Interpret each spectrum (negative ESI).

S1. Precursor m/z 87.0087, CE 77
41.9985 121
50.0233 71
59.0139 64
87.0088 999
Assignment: Mass differences fit CO to 59.0139. The ion is C3H3O3-. RT 12.0 min.

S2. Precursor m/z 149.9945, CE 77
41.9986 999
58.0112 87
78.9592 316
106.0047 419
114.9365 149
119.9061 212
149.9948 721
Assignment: Mass differences fit CO2 to 106.0047. Ion C5N3O3-, likely [M-H]- of C5HN3O3; structure open. RT 12.0 min.

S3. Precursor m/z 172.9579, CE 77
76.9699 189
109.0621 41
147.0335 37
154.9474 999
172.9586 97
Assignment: Reads as inorganic or metal-containing ion. Confidence 0.65. RT 12.0 min.

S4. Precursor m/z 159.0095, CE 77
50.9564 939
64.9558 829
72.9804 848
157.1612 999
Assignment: Reads as inorganic or metal-containing ion. Confidence 0.65. RT 12.0 min.

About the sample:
Species: Mus musculus
Acquired on: Thermo orbitrap exploris 240
Material: differentiated brown adipocytes
Genotype: control (empty vector)
Treatment: unlabeled BCAA
Sample: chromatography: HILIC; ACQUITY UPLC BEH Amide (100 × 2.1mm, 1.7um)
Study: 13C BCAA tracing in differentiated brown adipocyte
